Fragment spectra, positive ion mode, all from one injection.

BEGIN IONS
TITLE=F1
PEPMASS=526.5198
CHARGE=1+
57.0688 1 C4H9+
88.0747 3 C4H10NO+
89.0588 1
102.0919 1
133.0847 2
137.1293 1
177.1109 1
210.9325 1
235.1326 1
270.2784 16 C17H36NO+
283.2618 13 C18H35O2+
298.3102 2 C19H40NO+
327.2012 1
526.5195 100 C33H68NO3+ precursor
END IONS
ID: Best ion formula, uncertain: C33H68NO3+. Retention time: 272 s.

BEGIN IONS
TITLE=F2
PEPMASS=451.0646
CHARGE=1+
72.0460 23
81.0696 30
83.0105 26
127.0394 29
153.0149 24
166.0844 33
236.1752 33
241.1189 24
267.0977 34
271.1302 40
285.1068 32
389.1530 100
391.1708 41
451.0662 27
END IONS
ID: Fragments with one fitting formula: 127.0394 C6H7O3+, 81.0696 C6H9+. Formula: undetermined. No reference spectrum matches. Retention time: 89 s.

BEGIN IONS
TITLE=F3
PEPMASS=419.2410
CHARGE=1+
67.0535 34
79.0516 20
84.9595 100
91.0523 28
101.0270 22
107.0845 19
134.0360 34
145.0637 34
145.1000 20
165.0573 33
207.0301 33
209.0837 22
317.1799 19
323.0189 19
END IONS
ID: Fragments with one fitting formula: 67.0535 C5H7+. Formula: undetermined. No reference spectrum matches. Retention time: 158 s.

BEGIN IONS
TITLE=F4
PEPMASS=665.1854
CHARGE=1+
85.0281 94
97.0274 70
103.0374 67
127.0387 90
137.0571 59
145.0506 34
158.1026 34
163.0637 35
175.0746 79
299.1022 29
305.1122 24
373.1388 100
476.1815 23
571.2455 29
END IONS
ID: Fragments with one fitting formula: 85.0281 C4H5O2+. Formula: undetermined. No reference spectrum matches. Retention time: 89 s.

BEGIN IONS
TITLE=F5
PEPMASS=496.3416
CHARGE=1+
86.0960 1 C5H12N+
104.1068 12 C5H14NO+
184.0730 11 C5H15NO4P+
478.3290 6 C24H49NO6P+ (H2O lost)
496.3402 100 C24H51NO7P+ precursor
END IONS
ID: Best ion formula, uncertain: C24H51NO7P+. Retention time: 145 s.

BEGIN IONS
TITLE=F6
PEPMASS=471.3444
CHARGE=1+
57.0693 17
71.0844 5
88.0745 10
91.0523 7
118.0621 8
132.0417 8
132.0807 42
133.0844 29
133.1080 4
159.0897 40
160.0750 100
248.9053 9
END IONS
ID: Fragments with one fitting formula: 132.0807 C9H10N+, 88.0745 C4H10NO+, 57.0693 C4H9+. Formula: undetermined. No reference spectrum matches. Retention time: 369 s.

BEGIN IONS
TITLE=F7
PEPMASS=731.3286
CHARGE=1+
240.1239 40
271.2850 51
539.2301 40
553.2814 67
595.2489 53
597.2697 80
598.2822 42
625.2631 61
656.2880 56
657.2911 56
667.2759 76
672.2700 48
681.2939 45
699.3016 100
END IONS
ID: Losses from the precursor: CH4O to 699.3016. Candidate ion formulas, none certain: C39H47N4O10+ 0.11. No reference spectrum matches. Retention time: 303 s.

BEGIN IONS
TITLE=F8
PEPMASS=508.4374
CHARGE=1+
46.0637 3
71.0842 6 C5H11+
85.1001 6 C6H13+
99.0474 3
127.0752 18 C7H11O2+
139.0751 9 C8H11O2+
167.0715 6
189.1277 3
319.3033 5
347.3305 6 C24H43O+ (C7H15NO3 lost)
417.3730 8 C28H49O2+ (C3H9NO2 lost)
445.3676 35 C29H49O3+ (C2H9NO lost)
463.3791 100 C29H51O4+ (C2H7N lost)
463.4609 3
END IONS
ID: Best ion formula, uncertain: C31H58NO4+. Retention time: 380 s.

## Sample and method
Species: Thapsia garganica
Preparation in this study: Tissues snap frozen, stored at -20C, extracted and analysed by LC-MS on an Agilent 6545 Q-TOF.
Project: Thapsia Chemical Defense
